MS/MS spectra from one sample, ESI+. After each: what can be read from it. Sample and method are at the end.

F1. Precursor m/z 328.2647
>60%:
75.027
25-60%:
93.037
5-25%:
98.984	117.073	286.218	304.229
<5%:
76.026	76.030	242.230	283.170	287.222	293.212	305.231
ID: Precursor loses C3H6 to 286.218. Ranked ion formulas (unconfirmed): C19H38NOS+ (62% of fragment height). Retention 9.7 min.

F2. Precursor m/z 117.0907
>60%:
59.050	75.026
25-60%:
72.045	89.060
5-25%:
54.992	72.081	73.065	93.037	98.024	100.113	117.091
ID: Ion formula probably C6H13O2+. May be an in-source fragment. Much of the strong signal is not assigned to this ion. Retention 9.7 min.

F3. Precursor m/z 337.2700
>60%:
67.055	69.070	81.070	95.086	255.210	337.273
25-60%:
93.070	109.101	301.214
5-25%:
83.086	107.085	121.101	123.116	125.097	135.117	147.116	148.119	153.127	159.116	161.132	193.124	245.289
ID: Fragments with one fitting formula: 135.117 C10H15+, 125.097 C8H13O+, 123.116 C9H15+, 121.101 C9H13+, 109.101 C8H13+, 107.085 C8H11+, 95.086 C7H11+, 93.070 C7H9+, 83.086 C6H11+, 81.070 C6H9+, 69.070 C5H9+, 67.055 C5H7+. Retention 9.7 min.

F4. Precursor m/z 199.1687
>60%:
69.070 [C5H9+]
25-60%:
74.097	111.117 [C8H15+ (C4H8O2 lost)]
5-25%:
55.055 [C4H7+]	83.086 [C6H11+]	95.086 [C7H11+]	96.961	100.076	114.972	117.959	128.951	135.945	158.153
<5%:
72.045	81.070	93.070	107.086 [C8H11+ (C4H12O2 lost)]	113.938	121.101	137.096	157.064	181.159
ID: C12H23O2+; most likely C12H22O2 as [M+H]+. No structure assigned. Retention 9.7 min.

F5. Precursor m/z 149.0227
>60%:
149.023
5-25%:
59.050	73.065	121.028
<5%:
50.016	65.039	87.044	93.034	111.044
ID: Ion formula C8H5O3+; adduct and structure open. Retention 9.7 min.

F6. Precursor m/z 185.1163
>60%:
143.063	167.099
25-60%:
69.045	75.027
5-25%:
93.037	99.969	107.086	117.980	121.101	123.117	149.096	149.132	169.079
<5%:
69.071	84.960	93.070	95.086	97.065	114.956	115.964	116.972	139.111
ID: Precursor loses CH2O2 + H2O to 121.101. Fragments with one fitting formula: 123.117 C9H15+, 121.101 C9H13+, 107.086 C8H11+. Retention 9.7 min.

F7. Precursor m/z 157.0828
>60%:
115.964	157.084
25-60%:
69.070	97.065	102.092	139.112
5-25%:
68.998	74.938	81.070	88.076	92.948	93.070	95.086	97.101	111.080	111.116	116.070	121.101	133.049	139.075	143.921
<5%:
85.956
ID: Ion formula probably C6H14NaO3+. This ion alone may not settle the call. Much of the strong signal is not assigned to this ion. Retention 9.8 min.

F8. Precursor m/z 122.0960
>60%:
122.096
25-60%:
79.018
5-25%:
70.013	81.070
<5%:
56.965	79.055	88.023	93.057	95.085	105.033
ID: Ion formula C8H12N+; adduct and structure open. A better scan would help confirm this. Retention 9.8 min.

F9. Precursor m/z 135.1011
>60%:
73.065 [C4H9O+ from *CCOCC]
5-25%:
89.060 [C4H9O2+ (C2H6O lost)]
<5%:
59.050	74.069
ID: [M+H]+ of C6H14O3, probably 2-(2-Ethoxyethoxy)ethanol, CCOCCOCCO. Class: Organooxygen compounds. Retention 9.8 min.
Candidates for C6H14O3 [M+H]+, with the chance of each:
- 2-(2-Ethoxyethoxy)ethanol, CCOCCOCCO (0.80)
- none of these (0.20)

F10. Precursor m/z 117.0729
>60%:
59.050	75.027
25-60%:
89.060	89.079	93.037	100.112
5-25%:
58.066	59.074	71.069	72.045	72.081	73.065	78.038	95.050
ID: Ion formula probably C6H13S+. A better scan would help confirm this. Much of the strong signal is not assigned to this ion. Retention 9.8 min.

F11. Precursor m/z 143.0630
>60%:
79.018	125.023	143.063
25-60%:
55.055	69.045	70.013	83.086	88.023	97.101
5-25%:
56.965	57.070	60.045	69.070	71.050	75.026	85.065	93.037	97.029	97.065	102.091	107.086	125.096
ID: Ion formula probably C6H11N2S+. This spectrum alone may not be enough to confirm it. Much of the strong signal is not assigned to this ion. Retention 9.8 min.

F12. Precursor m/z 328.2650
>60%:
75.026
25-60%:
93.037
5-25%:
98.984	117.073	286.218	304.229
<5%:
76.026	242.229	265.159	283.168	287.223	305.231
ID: Precursor loses C3H6 to 286.218. Ranked ion formulas (unconfirmed): C19H38NOS+ (60% of fragment height). Retention 9.8 min.

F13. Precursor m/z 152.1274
>60%:
73.065 [C4H9O+ from *CCOCC]
25-60%:
89.060 [C4H9O2+ (C2H9NO lost)]	135.101 [C6H15O3+ (NH3 lost)]
5-25%:
59.050 [C3H7O+ (C3H11NO2 lost)]	88.004	97.010	115.964	117.091 [C6H13O2+ (H2O + NH3 lost)]
<5%:
69.034	69.070	74.068	83.049	89.002	90.063	93.070	100.014	107.085	111.044	111.080	133.974	135.080	135.956
ID: [M+NH4]+ of C6H14O3, probably 2-(2-Ethoxyethoxy)ethanol, CCOCCOCCO. Class: Organooxygen compounds. Retention 9.8 min.
Candidates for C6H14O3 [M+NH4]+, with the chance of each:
- 2-(2-Ethoxyethoxy)ethanol, CCOCCOCCO (0.77)
- none of these (0.23)

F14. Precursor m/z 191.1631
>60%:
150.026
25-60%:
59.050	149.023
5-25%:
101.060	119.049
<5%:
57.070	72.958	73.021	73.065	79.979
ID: Ion formula probably C10H23O3+. Much of the strong signal is not assigned to this ion. Retention 9.9 min.

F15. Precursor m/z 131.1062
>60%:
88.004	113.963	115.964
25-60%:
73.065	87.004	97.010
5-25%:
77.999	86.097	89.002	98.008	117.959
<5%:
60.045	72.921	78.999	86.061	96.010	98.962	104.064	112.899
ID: C7H15O2+; most likely C7H14O2 as [M+H]+. No structure assigned. Much of the strong signal is not assigned to this ion. Retention 9.9 min.

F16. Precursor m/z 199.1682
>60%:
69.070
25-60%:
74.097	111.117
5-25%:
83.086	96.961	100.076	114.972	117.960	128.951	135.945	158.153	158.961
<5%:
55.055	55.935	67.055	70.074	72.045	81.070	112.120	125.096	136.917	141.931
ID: C12H23O2+; most likely C12H22O2 as [M+H]+. No structure assigned. Retention 9.9 min.

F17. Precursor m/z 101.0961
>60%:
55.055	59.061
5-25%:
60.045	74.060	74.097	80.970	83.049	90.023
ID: Ion formula probably C6H13O+. Retention 9.9 min.

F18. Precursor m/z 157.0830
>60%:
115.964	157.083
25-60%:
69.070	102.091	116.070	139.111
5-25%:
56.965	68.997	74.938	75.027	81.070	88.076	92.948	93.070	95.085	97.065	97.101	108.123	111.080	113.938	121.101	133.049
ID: Ion formula C6H14NaO3+; adduct and structure open. This ion alone may not settle the call. Much of the strong signal is not assigned to this ion. Retention 9.9 min.

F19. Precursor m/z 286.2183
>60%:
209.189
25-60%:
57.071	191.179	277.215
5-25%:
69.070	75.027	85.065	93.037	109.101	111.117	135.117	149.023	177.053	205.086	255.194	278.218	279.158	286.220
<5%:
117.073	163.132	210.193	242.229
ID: Fragments with one fitting formula: 135.117 C10H15+, 111.117 C8H15+, 109.101 C8H13+, 85.065 C5H9O+, 69.070 C5H9+, 57.071 C4H9+. Retention 9.9 min.

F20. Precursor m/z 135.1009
>60%:
73.065 [C4H9O+ from *CCOCC]
5-25%:
89.060 [C4H9O2+ (C2H6O lost)]
<5%:
59.050	74.069	81.070
ID: [M+H]+ of C6H14O3, probably 2-(2-Ethoxyethoxy)ethanol, CCOCCOCCO. Class: Organooxygen compounds. Retention 9.9 min.
Candidates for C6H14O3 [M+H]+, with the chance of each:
- 2-(2-Ethoxyethoxy)ethanol, CCOCCOCCO (0.80)
- none of these (0.20)

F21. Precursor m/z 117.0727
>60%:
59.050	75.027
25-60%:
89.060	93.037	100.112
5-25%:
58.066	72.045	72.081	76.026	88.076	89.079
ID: Ion formula probably C6H13S+. A better scan would help confirm this. Much of the strong signal is not assigned to this ion. Retention 10.0 min.

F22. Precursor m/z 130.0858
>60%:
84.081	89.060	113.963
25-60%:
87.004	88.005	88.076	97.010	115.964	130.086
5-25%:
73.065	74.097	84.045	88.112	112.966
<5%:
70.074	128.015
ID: Ion formula C6H12NO2+; adduct and structure open. Retention 10.0 min.

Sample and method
Organisms in the study include: Bacteria, Fungi
Acquired on: Q Exactive Plus
Setting: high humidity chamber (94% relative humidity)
Material: building material coupon swab
Data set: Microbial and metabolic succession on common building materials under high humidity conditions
Tags: metabolomics, built environment
Accession: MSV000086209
